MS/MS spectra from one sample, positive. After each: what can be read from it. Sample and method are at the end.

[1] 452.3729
417.3356 | 22 C27H45O3+ (loss of H2O + NH3)
399.3253 | 50 C27H43O2+ (loss of 2 H2O + NH3)
382.3187 | 16
381.3150 | 100 C27H41O+ (loss of H9NO3)
363.3042 | 13 C27H39+ (loss of H11NO4)
255.2097 | 13
253.1946 | 12
213.1630 | 11 C16H21+
159.1167 | 12 C12H15+
145.1012 | 12 C11H13+
109.1011 | 21 C8H13+
107.0854 | 13 C8H11+
95.0856 | 11 C7H11+
81.0700 | 15 C6H9+
Interpretation: C27H50NO4+; most likely C27H46O4 as [M+NH4]+. No structure assigned. Class: Steroids and steroid derivatives. Observed at 4.5 min.
Candidates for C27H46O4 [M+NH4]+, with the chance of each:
- 3alpha,7alpha,12alpha-trihydroxy-5beta-cholestan-26-al, CC(C=O)CCCC(C)C1CCC2C3C(O)CC4CC(O)CCC4(C)C3CC(O)C12C (12%)
- 5-Cholestene-3beta,7alpha,12alpha,25-tetrol, CC(CCCC(C)(C)O)C1CCC2C3C(O)C=C4CC(O)CCC4(C)C3CC(O)C12C (4%)
- CC(CCC(O)C(C)(C)O)C1CCC2C3C(O)CC4CC(=O)CCC4(C)C3CCC12C (3%)
- something else (81%)

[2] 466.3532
413.3050 | 56 C27H41O3+ (loss of 2 H2O + NH3)
340.2697 | 24
216.1826 | 27
215.1799 | 33 C16H23+
208.0642 | 20
202.1670 | 30
201.1635 | 41 C15H21+
161.1331 | 27 C12H17+
128.0177 | 29
126.0219 | 100
121.1010 | 22 C9H13+
107.0853 | 22 C8H11+
95.0854 | 24 C7H11+
81.0699 | 24 C6H9+
Interpretation: Best ion formula, uncertain: C27H48NO5+. Class: Steroids and steroid derivatives. Observed at 4.5 min.

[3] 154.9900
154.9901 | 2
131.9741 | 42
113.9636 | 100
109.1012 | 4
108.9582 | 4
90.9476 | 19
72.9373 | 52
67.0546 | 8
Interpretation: Reads as inorganic or metal-containing ion. Observed at 4.5 min.

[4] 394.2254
359.1884 | 43 C18H31O5S+ (loss of H2O + NH3)
357.2698 | 100
279.2309 | 20
277.2155 | 38
173.1171 | 23 C9H17O3+
159.1170 | 22 C12H15+
135.1167 | 19 C10H15+
121.1010 | 26 C9H13+
109.1012 | 48 C8H13+
107.0854 | 25 C8H11+
95.0854 | 45 C7H11+
93.0699 | 25 C7H9+
81.0700 | 56 C6H9+
67.0545 | 42 C5H7+
Interpretation: C18H36NO6S+; most likely C18H32O6S as [M+NH4]+. No structure assigned. Observed at 4.5 min.

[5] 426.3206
373.2737 | 30 C24H37O3+ (loss of 2 H2O + NH3)
356.2666 | 14
355.2631 | 100 C24H35O2+ (loss of H9NO3)
337.2523 | 15 C24H33O+ (loss of H11NO4)
213.1637 | 8 C16H21+
173.1325 | 8 C13H17+
161.1325 | 14 C12H17+
159.1168 | 21 C12H15+
147.1167 | 9 C11H15+
145.1011 | 6 C11H13+
135.1167 | 6 C10H15+
133.1011 | 7 C10H13+
107.0855 | 6 C8H11+
81.0700 | 9 C6H9+
Interpretation: [M+NH4]+ of C24H40O5, probably Muricholic acid, CC(CCC(=O)O)C1CCC2C3C(O)C(O)C4CC(O)CCC4(C)C3CCC12C. Class: Steroids and steroid derivatives. Observed at 4.5 min.
Candidates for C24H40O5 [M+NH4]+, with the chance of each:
- Muricholic acid, CC(CCC(=O)O)C1CCC2C3C(O)C(O)C4CC(O)CCC4(C)C3CCC12C (73%)
- CC(CCC(=O)O)C1CCC2C3C(O)CC4CC(O)CCC4(C)C3C(O)CC12C (5%)
- something else (22%)

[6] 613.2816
498.2878 | 15
480.2773 | 31
463.2703 | 14
462.2670 | 100
337.2520 | 50
319.2416 | 23
227.1783 | 6
227.1431 | 15 C16H19O+
213.1636 | 8 C16H21+
209.1325 | 16
208.0638 | 13 C7H14NO4S+
199.1479 | 7 C15H19+
159.1167 | 6 C12H15+
126.0219 | 41 C2H8NO3S+
Interpretation: Composition C26H49N2O10S2+; not identified further. Class: Steroids and steroid derivatives. Observed at 4.6 min.

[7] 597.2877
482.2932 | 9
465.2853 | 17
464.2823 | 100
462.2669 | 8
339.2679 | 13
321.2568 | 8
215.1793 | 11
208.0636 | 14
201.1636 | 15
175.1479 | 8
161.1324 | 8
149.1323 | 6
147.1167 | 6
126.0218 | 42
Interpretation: Composition C26H49N2O9S2+; not identified further. A better scan would help confirm this. Observed at 4.6 min.

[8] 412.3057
359.2578 | 31 C23H35O3+ (loss of 2 H2O + NH3)
342.2505 | 12
341.2477 | 100 C23H33O2+ (loss of H9NO3)
323.2374 | 8 C23H31O+ (loss of H11NO4)
253.1936 | 6
213.1639 | 10 C16H21+ (loss of C7H21NO5)
159.1169 | 13 C12H15+
157.1015 | 7 C12H13+
147.1170 | 7 C11H15+
145.1010 | 7 C11H13+
133.1013 | 8 C10H13+
107.0855 | 4 C8H11+
95.0855 | 9 C7H11+
81.0701 | 12 C6H9+
Interpretation: Tentatively Norcholic acid, CC(CC(=O)O)C1CCC2C3C(O)CC4CC(O)CCC4(C)C3CC(O)C12C (C23H38O5, [M+NH4]+). Class: Steroids and steroid derivatives. Observed at 4.6 min.
Candidates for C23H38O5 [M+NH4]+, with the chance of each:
- Norcholic acid, CC(CC(=O)O)C1CCC2C3C(O)CC4CC(O)CCC4(C)C3CC(O)C12C (52%)
- CC(CCC(=O)O)C1CCC2C1C(O)CC1C2C(O)CC2CC(O)CCC21C (8%)
- CC(CCC(=O)O)C1CCC2C3C(O)CC4CC(O)CCC4C3CC(O)C12C (5%)
- Noravicholic acid, CC(CC(=O)O)C1C(O)CC2C3C(O)CC4CC(O)CCC4(C)C3CCC21C (4%)
- CC(CCC(=O)O)C1C(O)CC2C1CCC1C2C(O)CC2CC(O)CCC21C (4%)
- something else (27%)

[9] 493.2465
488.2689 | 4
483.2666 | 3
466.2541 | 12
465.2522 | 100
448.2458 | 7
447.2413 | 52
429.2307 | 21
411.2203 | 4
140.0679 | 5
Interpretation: Precursor loses CO to 465.2522, CH2O2 to 447.2413, CH2O2 + H2O to 429.2307. Formula: undetermined. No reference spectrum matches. Observed at 4.6 min.

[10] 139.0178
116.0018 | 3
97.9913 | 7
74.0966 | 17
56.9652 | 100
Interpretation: Reads as inorganic or metal-containing ion. Observed at 4.7 min.

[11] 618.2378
538.2763 | 7
520.2703 | 23 C26H43NNaO6S+ (loss of H2O4S)
502.2611 | 25
485.2528 | 3
484.2493 | 18 C25H40O7S+•
395.2555 | 32
377.2473 | 2
359.2374 | 3
148.0038 | 100
Interpretation: Tentatively 3-Sulfocholyltaurine, CC(CCC(=O)NCCS(=O)(=O)O)C1CCC2C3C(O)CC4CC(OS(=O)(=O)O)CCC4(C)C3CC(O)C12C or a related isomer (C26H45NO10S2, [M+Na]+). Class: Steroids and steroid derivatives. Observed at 4.7 min.
Candidates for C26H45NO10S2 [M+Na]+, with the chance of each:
- 3-Sulfocholyltaurine, CC(CCC(=O)NCCS(=O)(=O)O)C1CCC2C3C(O)CC4CC(OS(=O)(=O)O)CCC4(C)C3CC(O)C12C (14%)
- CC(CCC(=O)NCCS(=O)(=O)O)C1CCC2C3C(OS(=O)(=O)O)CC4CC(O)CCC4(C)C3CC(O)C12C (9%)
- CC(CCC(=O)NCCS(=O)(=O)O)C1CCC2C3C(OS(=O)(=O)O)C(O)C4CC(O)CCC4(C)C3CCC12C (7%)
- something else (70%)

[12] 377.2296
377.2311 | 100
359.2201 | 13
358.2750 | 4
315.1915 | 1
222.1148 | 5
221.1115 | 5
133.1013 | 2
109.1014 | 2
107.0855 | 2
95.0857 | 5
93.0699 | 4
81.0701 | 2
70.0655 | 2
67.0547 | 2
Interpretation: Precursor loses H2O to 359.2201. Small ions: 133.1013 C10H13+, 109.1014 C8H13+, 107.0855 C8H11+, 95.0857 C7H11+, 93.0699 C7H9+, 81.0701 C6H9+, 70.0655 C4H8N+, 67.0547 C5H7+. Formula: undetermined. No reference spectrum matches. Observed at 4.7 min.

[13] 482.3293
464.2760 | 9
446.3086 | 13 C27H44NO2S+ (loss of 2 H2O)
428.2976 | 12 C27H42NOS+ (loss of 3 H2O)
337.2526 | 11 C24H33O+ (loss of C3H15NO3S)
319.2414 | 6 C24H31+ (loss of C3H17NO4S)
201.1644 | 6 C15H21+
175.1484 | 6 C13H19+
161.1325 | 8 C12H17+
159.1166 | 7 C12H15+
147.1167 | 5 C11H15+
126.0219 | 16 C2H8NO3S+
95.0854 | 5 C7H11+
92.0528 | 30 C3H10NS+
75.0265 | 100 C3H7S+
Interpretation: Tentatively CSCCNC(=O)CCC(C)C1CCC2C3C(O)C(O)C4CC(O)CCC4(C)C3CCC12C (C27H47NO4S, [M+H]+). Class: Steroids and steroid derivatives. Observed at 4.7 min.
Candidates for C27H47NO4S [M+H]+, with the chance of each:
- CSCCNC(=O)CCC(C)C1CCC2C3C(O)C(O)C4CC(O)CCC4(C)C3CCC12C (55%)
- CSCCNC(=O)CCC(C)C1CCC2C3C(O)CC4CC(O)CCC4(C)C3CC(O)C12C (17%)
- something else (28%)

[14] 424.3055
389.2685 | 14 C24H37O4+ (loss of H2O + NH3)
372.2613 | 15
371.2581 | 100 C24H35O3+ (loss of 2 H2O + NH3)
354.2511 | 6
353.2476 | 46 C24H33O2+ (loss of H9NO3)
335.2370 | 6 C24H31O+ (loss of H11NO4)
307.2416 | 3
259.1686 | 3
245.1535 | 4
159.1167 | 4 C12H15+
157.1009 | 3
145.1012 | 3
107.0854 | 4
101.0597 | 4
Interpretation: [M+NH4]+ of C24H38O5; probably 3-alpha-7-beta-12-keto, CC(CCC(=O)O)C1CCC2C3C(O)CC4CC(O)CCC4(C)C3CC(=O)C12C or a near isomer. Class: Steroids and steroid derivatives. Observed at 4.8 min.
Candidates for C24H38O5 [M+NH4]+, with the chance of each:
- 3-alpha-7-beta-12-keto, CC(CCC(=O)O)C1CCC2C3C(O)CC4CC(O)CCC4(C)C3CC(=O)C12C (29%)
- CC(CCC(=O)O)C1CCC2C3C(=O)C(O)C4CC(O)CCC4(C)C3CCC12C (5%)
- 3alpha,12beta-Dihydroxy-11-oxo-5beta-cholan-24-oic Acid, CC(CCC(=O)O)C1CCC2C3CCC4CC(O)CCC4(C)C3C(=O)C(O)C12C (4%)
- CC(CCC(=O)O)C1CCC2C3OC(=O)CC4CC(O)CCC4(C)C3CCC12C (3%)
- CC(CCC(=O)O)C1CC(=O)C2C3CCC4CC(O)CCC4(C)C3CC(O)C12C (3%)
- something else (56%)

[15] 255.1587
255.1585 | 12 precursor
250.9386 | 14
236.2369 | 25
232.9284 | 27
204.9333 | 12
195.1379 | 100 C12H19O2+ (loss of C2H4O2)
176.9380 | 13
172.0967 | 15
167.1434 | 10 C11H19O+ (loss of C3H4O3)
151.1479 | 10 C11H19+ (loss of C3H4O4)
149.1321 | 11 C11H17+ (loss of C3H6O4)
139.0754 | 12 C8H11O2+ (loss of C6H12O2)
109.1012 | 17 C8H13+ (loss of C6H10O4)
84.9597 | 10
Interpretation: C14H23O4+; most likely C14H22O4 as [M+H]+. No structure assigned. Observed at 4.8 min.

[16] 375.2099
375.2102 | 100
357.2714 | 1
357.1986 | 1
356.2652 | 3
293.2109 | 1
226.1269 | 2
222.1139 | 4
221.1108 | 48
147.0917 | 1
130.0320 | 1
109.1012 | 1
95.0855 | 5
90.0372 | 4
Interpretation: Tentative formulas, best first: C21H31N2O2S+ (78% of fragment height). The first would be C21H30N2O2S as [M+H]+. If C21H31N2O2S+: fragments: 221.1108 C12H17N2S+, 95.0855 C7H11+, 90.0372 C3H8NS+. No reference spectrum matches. Observed at 4.8 min.

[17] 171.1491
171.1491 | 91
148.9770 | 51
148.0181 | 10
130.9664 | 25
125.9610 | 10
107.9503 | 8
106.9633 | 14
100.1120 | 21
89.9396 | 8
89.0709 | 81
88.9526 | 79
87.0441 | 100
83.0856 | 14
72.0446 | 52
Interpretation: C9H19N2O+; most likely C9H18N2O as [M+H]+. No structure assigned. Some main peaks are unassigned, so the spectrum may be mixed. Observed at 4.8 min.

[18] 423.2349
423.2351 | 100 precursor
405.2248 | 2 C21H34NaO6+ (loss of H2O)
389.2715 | 3
371.2581 | 21
353.2473 | 15
335.2356 | 3
297.1301 | 7 C13H22NaO6+ (loss of C8H14O)
296.1543 | 3
295.1509 | 36 C14H24NaO5+ (loss of C7H12O2)
245.1530 | 2
157.1013 | 2 C12H13+
147.1169 | 2 C11H15+
145.1010 | 2 C11H13+
95.0853 | 2 C7H11+
Interpretation: Best ion formula, uncertain: C21H36NaO7+. Another ion of the same compound would help confirm this. Observed at 4.8 min.

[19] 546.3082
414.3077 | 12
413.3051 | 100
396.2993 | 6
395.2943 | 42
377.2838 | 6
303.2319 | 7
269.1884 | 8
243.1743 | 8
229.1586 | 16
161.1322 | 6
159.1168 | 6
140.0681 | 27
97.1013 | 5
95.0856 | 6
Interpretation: Best ion formula, uncertain: C27H48NO8S+. Observed at 4.8 min.

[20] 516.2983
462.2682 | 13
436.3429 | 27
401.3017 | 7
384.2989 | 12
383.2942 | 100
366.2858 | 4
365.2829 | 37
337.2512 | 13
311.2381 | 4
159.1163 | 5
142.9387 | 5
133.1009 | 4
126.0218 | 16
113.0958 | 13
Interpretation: Best ion formula, uncertain: C26H46NO7S+. Observed at 4.9 min.

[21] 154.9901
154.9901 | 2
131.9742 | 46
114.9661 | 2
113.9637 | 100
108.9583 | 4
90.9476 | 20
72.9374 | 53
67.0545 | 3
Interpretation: Reads as inorganic or metal-containing ion. Observed at 4.9 min.

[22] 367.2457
367.2458 | 100 precursor
349.2361 | 3 C21H33O4+ (loss of H2O)
308.2585 | 4
275.2000 | 10 C18H27O2+ (loss of C3H8O3)
191.1430 | 3 C13H19O+ (loss of C8H16O4)
163.1118 | 2 C11H15O+
137.0961 | 2 C9H13O+
133.1011 | 2 C10H13+
131.0856 | 2 C10H11+
119.0854 | 2 C9H11+
107.0855 | 2 C8H11+
93.0697 | 3 C7H9+
85.0649 | 2 C5H9O+
81.0699 | 2 C6H9+
Interpretation: Best ion formula, uncertain: C21H35O5+. A better scan would help confirm this. Observed at 4.9 min.

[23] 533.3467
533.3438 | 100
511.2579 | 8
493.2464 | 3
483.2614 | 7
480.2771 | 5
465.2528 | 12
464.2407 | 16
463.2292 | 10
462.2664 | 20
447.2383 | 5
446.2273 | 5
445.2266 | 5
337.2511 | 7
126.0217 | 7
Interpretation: Best ion formula, uncertain: C29H50NaO7+. A better scan would help confirm this. Observed at 4.9 min.

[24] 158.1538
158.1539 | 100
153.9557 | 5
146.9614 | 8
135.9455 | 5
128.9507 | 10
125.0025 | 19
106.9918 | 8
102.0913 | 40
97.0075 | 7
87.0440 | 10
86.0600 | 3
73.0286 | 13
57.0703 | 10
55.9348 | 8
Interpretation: C9H20NO+; most likely C9H19NO as [M+H]+. No structure assigned. Observed at 4.9 min.

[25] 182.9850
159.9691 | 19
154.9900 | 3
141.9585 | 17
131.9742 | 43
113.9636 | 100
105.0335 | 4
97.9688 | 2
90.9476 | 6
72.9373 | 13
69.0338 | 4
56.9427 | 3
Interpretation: Reads as inorganic or metal-containing ion. Observed at 5.0 min.

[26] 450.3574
415.3206 | 60 C27H43O3+ (loss of H2O + NH3)
398.3138 | 17
397.3102 | 100 C27H41O2+ (loss of 2 H2O + NH3)
255.2106 | 10
215.1799 | 9 C16H23+
213.1637 | 10 C16H21+
159.1171 | 12 C12H15+
135.1169 | 9 C10H15+
121.1012 | 11 C9H13+
119.0854 | 9 C9H11+
109.1014 | 9 C8H13+
107.0857 | 10 C8H11+
95.0855 | 15 C7H11+
81.0701 | 10 C6H9+
Interpretation: C27H48NO4+; most likely C27H44O4 as [M+NH4]+. No structure assigned. Class: Steroids and steroid derivatives. Observed at 5.0 min.
Candidates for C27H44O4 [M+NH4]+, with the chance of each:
- 3beta,7alpha-Dihydroxy-5-cholestenoate, CC(CCCC(C)C1CCC2C3C(O)C=C4CC(O)CCC4(C)C3CCC12C)C(=O)O (17%)
- CC(CCCC(C)C1CCC2C3=CCC4CC(O)CCC4(C)C3CC(O)C21C)C(=O)O (in silico) (3%)
- something else (80%)

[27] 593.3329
468.2507 | 4
344.1726 | 4
343.1651 | 4 C19H23N2O4+
304.1730 | 5
303.1696 | 47 C17H23N2O3+
181.1054 | 5
180.1019 | 100 C10H14NO2+
124.0757 | 11 C7H10NO+
Interpretation: Tentatively Urobilinogen, CCC1=C(C)C(Cc2[nH]c(Cc3[nH]c(CC4NC(=O)C(C)=C4CC)c(C)c3CCC(=O)O)c(CCC(=O)O)c2C)NC1=O (C33H44N4O6, [M+H]+). Class: Tetrapyrroles and derivatives. Observed at 5.0 min.
Candidates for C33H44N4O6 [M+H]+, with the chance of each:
- Urobilinogen, CCC1=C(C)C(Cc2[nH]c(Cc3[nH]c(CC4NC(=O)C(C)=C4CC)c(C)c3CCC(=O)O)c(CCC(=O)O)c2C)NC1=O (70%)
- CCC1=C(C)C(Cc2[nH]c(Cc3[nH]c(CC4NC(=O)C(CC)=C4C)c(C)c3CCC(=O)O)c(CCC(=O)O)c2C)NC1=O (6%)
- something else (24%)

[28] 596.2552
464.2825 | 15
462.2670 | 23
337.2519 | 16 C24H33O+
319.2415 | 7 C24H31+
304.1728 | 6
303.1693 | 18
227.1429 | 5 C16H19O+
209.1326 | 6 C16H17+
208.0638 | 6 C7H14NO4S+
201.1643 | 4 C15H21+
181.1053 | 15
180.1018 | 100 C10H14NO2+
126.0219 | 21 C2H8NO3S+
124.0753 | 5 C7H10NO+
Interpretation: Best ion formula, uncertain: C26H46NO10S2+. Observed at 5.1 min.

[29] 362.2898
277.2156 | 40 C18H29O2+ (loss of CH11NO3)
195.1377 | 27 C12H19O2+ (loss of C7H21NO3)
187.1328 | 23 C10H19O3+ (loss of C9H21NO2)
173.1172 | 100 C9H17O3+ (loss of C10H23NO2)
155.1429 | 52 C10H19O+
155.1066 | 34 C9H15O2+
149.1324 | 20 C11H17+
125.0960 | 30 C8H13O+
109.1012 | 50 C8H13+
99.0804 | 19 C6H11O+
97.1012 | 22 C7H13+
81.0700 | 44 C6H9+
71.0494 | 52 C4H7O+
67.0545 | 38 C5H7+
Interpretation: Tentatively the lipid FA 19:1;O3 (C19H36O5, [M+NH4]+). Observed at 5.1 min.

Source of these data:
Sample origin: Mus musculus
Instrument: Q Exactive
Preparation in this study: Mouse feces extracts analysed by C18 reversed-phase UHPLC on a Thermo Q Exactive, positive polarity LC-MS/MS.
Medium: high-fat diet
Material: feces
Dataset: SEED - Fpr1
Keywords: Type 2 Diabetes, High Fat Diet, Metabolomics, Fpr1
MassIVE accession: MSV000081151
